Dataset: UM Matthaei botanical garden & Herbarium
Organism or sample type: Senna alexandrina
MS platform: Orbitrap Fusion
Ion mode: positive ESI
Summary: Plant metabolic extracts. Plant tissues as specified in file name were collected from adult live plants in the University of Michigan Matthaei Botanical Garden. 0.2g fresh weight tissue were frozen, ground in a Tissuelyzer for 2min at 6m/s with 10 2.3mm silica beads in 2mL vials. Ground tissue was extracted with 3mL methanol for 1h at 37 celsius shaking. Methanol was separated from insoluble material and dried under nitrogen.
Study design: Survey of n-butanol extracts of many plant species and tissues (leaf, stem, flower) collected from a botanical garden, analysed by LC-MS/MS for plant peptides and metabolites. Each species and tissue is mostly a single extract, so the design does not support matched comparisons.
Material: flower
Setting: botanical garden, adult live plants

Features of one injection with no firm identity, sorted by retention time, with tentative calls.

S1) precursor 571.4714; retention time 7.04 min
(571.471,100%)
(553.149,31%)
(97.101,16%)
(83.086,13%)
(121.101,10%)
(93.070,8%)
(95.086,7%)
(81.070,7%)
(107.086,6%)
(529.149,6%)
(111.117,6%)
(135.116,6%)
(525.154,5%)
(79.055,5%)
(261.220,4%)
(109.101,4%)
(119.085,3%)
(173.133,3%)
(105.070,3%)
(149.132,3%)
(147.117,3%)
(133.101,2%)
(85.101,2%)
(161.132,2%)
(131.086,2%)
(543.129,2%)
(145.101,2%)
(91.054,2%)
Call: Composition C37H63O4+; not identified further. Class: Glycerolipids.
Peak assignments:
m/z 79.055 C6H7+
m/z 81.070 C6H9+
m/z 83.086 C6H11+
m/z 85.101 C6H13+
m/z 91.054 C7H7+
m/z 93.070 C7H9+
m/z 95.086 C7H11+
m/z 97.101 C7H13+
m/z 105.070 C8H9+
m/z 107.086 C8H11+
m/z 109.101 C8H13+
m/z 111.117 C8H15+
m/z 119.085 C9H11+
m/z 121.101 C9H13+
m/z 131.086 C10H11+
m/z 133.101 C10H13+
m/z 135.116 C10H15+
m/z 145.101 C11H13+
m/z 147.117 C11H15+
m/z 149.132 C11H17+
m/z 161.132 C12H17+
m/z 173.133 C13H17+
m/z 261.220 C18H29O+
m/z 571.471 precursor

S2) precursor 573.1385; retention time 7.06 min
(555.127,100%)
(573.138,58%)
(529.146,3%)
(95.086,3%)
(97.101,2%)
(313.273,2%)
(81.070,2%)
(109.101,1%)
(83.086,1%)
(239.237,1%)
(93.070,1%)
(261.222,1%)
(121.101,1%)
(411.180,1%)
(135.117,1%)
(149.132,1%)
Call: Losses from the precursor: H2O to 555.127. Formula candidates: C26H30KO12+ (score 0.11, explains 91%).

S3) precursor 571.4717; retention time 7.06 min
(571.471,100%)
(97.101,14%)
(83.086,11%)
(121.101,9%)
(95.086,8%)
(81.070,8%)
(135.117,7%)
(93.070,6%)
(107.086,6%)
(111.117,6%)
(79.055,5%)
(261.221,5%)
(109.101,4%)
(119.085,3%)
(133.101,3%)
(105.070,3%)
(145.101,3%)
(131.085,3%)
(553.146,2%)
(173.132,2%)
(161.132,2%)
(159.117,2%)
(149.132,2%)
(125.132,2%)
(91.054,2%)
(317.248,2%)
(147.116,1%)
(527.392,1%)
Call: Tentative composition C37H63O4+.
Peak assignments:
m/z 79.055 C6H7+
m/z 81.070 C6H9+
m/z 83.086 C6H11+
m/z 91.054 C7H7+
m/z 93.070 C7H9+
m/z 95.086 C7H11+
m/z 97.101 C7H13+
m/z 105.070 C8H9+
m/z 107.086 C8H11+
m/z 109.101 C8H13+
m/z 111.117 C8H15+
m/z 119.085 C9H11+
m/z 121.101 C9H13+
m/z 125.132 C9H17+
m/z 131.085 C10H11+
m/z 133.101 C10H13+
m/z 135.117 C10H15+
m/z 145.101 C11H13+
m/z 147.116 C11H15+
m/z 149.132 C11H17+
m/z 159.117 C12H15+
m/z 161.132 C12H17+
m/z 173.132 C13H17+
m/z 261.221 C18H29O+
m/z 317.248 C21H33O2+
m/z 571.471 precursor

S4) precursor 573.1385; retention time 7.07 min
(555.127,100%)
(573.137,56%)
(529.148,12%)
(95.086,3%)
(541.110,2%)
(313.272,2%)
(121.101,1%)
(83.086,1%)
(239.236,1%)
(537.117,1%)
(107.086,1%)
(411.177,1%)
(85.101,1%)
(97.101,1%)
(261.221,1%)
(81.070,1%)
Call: Losses from the precursor: H2O to 555.127, CO2 to 529.148.

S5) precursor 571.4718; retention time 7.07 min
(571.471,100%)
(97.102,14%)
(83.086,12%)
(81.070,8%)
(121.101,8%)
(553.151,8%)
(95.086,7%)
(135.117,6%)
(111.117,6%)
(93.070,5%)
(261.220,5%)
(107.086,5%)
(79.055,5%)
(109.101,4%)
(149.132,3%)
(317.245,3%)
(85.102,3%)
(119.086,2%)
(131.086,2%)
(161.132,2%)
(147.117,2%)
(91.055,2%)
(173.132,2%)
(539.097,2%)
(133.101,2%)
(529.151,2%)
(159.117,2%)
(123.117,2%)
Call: Tentative composition C37H63O4+.
Peak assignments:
m/z 79.055 C6H7+
m/z 81.070 C6H9+
m/z 83.086 C6H11+
m/z 85.102 C6H13+
m/z 91.055 C7H7+
m/z 93.070 C7H9+
m/z 95.086 C7H11+
m/z 97.102 C7H13+
m/z 107.086 C8H11+
m/z 109.101 C8H13+
m/z 111.117 C8H15+
m/z 119.086 C9H11+
m/z 121.101 C9H13+
m/z 123.117 C9H15+
m/z 131.086 C10H11+
m/z 133.101 C10H13+
m/z 135.117 C10H15+
m/z 147.117 C11H15+
m/z 149.132 C11H17+
m/z 159.117 C12H15+
m/z 161.132 C12H17+
m/z 173.132 C13H17+
m/z 261.220 C18H29O+
m/z 571.471 precursor

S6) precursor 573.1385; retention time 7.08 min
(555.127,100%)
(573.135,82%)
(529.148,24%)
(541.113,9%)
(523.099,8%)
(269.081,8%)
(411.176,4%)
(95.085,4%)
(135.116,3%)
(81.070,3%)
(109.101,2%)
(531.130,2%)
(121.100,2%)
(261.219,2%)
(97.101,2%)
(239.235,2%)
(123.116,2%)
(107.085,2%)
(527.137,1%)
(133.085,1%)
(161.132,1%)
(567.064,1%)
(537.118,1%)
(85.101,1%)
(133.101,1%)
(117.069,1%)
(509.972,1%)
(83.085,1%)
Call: Losses from the precursor: H2O to 555.127, CO2 to 529.148.

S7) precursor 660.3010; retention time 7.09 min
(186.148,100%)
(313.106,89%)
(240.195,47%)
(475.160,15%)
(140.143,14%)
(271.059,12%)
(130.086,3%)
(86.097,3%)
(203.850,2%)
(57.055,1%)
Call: Formula candidates: C34H46NO12+ (score 0.51, explains 94%). Under C34H46NO12+: fragments: 475.160 C24H27O10+, 313.106 C18H17O5+, 271.059 C15H11O5+, 240.195 C14H26NO2+, 186.148 C10H20NO2+.

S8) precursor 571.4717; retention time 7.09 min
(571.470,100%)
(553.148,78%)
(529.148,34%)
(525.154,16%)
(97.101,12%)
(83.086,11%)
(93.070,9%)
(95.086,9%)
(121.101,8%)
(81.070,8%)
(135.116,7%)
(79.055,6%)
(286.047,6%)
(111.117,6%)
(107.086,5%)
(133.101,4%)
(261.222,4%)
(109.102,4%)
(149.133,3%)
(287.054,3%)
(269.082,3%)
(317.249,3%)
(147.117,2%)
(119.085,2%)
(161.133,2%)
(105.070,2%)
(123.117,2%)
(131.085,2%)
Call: Tentative composition C35H64NaO4+. Another ion of the same compound would help confirm this.
